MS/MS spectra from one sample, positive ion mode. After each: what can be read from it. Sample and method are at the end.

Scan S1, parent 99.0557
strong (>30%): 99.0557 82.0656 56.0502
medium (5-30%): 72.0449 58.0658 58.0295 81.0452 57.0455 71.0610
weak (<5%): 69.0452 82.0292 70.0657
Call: Ion C4H7N2O+, likely [M+H]+ of C4H6N2O; structure open. Elutes at 572 s.
Assigned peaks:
- 99.0557 C4H7N2O+ (precursor)
- 82.0292 C4H4NO+ (loss of NH3)
- 81.0452 C4H5N2+ (loss of H2O)
- 72.0449 C3H6NO+ (loss of HCN)
- 71.0610 C3H7N2+ (loss of CO)
- 69.0452 C3H5N2+ (loss of CH2O)
- 58.0295 C2H4NO+ (loss of C2H3N)
- 57.0455 C2H5N2+ (loss of C2H2O)
- 56.0502 C3H6N+ (loss of HNCO)

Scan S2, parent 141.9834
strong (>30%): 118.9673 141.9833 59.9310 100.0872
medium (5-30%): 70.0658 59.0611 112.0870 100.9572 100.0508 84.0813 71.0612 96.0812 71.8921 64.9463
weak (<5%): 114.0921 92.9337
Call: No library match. No formula scored well. Elutes at 558 s.

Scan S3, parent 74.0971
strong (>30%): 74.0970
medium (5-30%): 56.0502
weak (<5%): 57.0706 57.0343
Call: Best ion formula, uncertain: C4H12N+. Elutes at 566 s.

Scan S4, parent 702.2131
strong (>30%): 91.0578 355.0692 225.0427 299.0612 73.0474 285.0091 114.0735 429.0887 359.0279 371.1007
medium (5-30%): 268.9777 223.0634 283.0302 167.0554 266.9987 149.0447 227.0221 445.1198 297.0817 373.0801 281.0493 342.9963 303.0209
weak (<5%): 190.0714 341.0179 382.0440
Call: Likely siloxane background ion. Elutes at 565 s.

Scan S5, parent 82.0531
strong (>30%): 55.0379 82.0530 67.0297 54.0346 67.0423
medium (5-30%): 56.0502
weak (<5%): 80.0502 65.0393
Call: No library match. No formula scored well. Low-mass fragments fit 67.0297 C3H3N2+, 54.0346 C3H4N+. Elutes at 571 s.

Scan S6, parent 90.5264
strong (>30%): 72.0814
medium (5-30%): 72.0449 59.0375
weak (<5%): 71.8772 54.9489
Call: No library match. No formula scored well. Elutes at 561 s.

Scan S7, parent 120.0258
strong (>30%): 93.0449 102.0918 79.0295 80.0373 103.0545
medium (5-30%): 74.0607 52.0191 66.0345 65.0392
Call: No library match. No formula scored well. Elutes at 571 s.

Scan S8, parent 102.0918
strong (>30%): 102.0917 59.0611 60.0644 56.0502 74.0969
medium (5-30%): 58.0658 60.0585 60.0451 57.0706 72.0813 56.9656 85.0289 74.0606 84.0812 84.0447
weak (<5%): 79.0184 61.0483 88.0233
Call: Ion formula C5H12NO+; adduct and structure open. Elutes at 573 s.

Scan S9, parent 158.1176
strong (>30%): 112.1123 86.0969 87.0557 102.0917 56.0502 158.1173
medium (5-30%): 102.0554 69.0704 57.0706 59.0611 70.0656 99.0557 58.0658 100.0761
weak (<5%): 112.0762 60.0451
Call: Ion C8H16NO2+, likely [M+H]+ of C8H15NO2; structure open. Elutes at 567 s.
Assigned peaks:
- 158.1173 C8H16NO2+ (precursor)
- 112.1123 C7H14N+ (loss of CH2O2)
- 112.0762 C6H10NO+ (loss of C2H6O)
- 102.0917 C5H12NO+ (loss of C3H4O)
- 102.0554 C4H8NO2+ (loss of C4H8)
- 100.0761 C5H10NO+ (loss of C3H6O)
- 86.0969 C5H12N+ (loss of C3H4O2)
- 70.0656 C4H8N+ (loss of C4H8O2)
- 69.0704 C5H9+ (loss of C3H7NO2)
- 58.0658 C3H8N+
- 57.0706 C4H9+
- 56.0502 C3H6N+
Possible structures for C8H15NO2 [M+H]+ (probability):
- 2-(ethenylamino)-4-methylpentanoic acid, C=CNC(CC(C)C)C(=O)O 0.13
- 2-methyl-4-(2-methylpropyl)-1,3-oxazolidin-5-one, CC(C)CC1NC(C)OC1=O 0.04
- none of these 0.83

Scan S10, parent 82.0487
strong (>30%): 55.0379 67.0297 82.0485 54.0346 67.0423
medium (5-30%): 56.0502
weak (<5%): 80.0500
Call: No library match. No formula scored well. Losses from the precursor: HCN to 55.0379. Elutes at 568 s.

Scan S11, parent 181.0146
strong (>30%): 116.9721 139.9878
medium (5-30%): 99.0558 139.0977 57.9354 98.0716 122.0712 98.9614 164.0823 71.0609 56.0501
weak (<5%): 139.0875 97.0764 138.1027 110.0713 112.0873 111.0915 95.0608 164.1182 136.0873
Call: Likely inorganic or metal-containing ion. Elutes at 569 s.

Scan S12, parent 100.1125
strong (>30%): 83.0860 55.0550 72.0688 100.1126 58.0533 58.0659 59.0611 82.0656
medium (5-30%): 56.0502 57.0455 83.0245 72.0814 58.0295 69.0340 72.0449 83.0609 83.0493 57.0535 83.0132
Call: Ion C6H14N+, likely [M+H]+ of C6H13N; structure open. Elutes at 561 s.

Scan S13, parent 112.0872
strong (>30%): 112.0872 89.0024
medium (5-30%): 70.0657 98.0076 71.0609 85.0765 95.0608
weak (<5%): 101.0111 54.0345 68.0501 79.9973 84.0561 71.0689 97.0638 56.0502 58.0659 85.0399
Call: Ion formula C5H10N3+; adduct and structure open. Elutes at 570 s.

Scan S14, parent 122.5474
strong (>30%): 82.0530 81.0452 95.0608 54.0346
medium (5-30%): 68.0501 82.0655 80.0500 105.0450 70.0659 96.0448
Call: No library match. No formula scored well. Elutes at 570 s.

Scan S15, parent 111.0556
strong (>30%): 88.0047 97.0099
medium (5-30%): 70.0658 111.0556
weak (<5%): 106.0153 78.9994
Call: Best ion formula, uncertain: C5H7N2O+. The call may need more than this one scan. Much of the strong signal is not assigned to this ion. Elutes at 562 s.

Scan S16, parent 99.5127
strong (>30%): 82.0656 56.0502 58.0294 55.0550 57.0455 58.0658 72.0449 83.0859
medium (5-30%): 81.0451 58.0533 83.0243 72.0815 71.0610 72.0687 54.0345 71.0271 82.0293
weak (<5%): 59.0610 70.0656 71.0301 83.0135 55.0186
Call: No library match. No formula scored well. Elutes at 558 s.

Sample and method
Instrument: Q Exactive Plus
Preparation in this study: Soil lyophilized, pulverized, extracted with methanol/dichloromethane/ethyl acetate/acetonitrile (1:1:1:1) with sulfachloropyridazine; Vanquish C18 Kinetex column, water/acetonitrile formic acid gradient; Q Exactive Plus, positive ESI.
Material: backyard soil
Method: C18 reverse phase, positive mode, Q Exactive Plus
State: OK
Setting: city: McLoud
Extract: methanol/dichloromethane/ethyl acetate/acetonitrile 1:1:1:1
Study: Universtiy of Oklahoma USA soils 2019
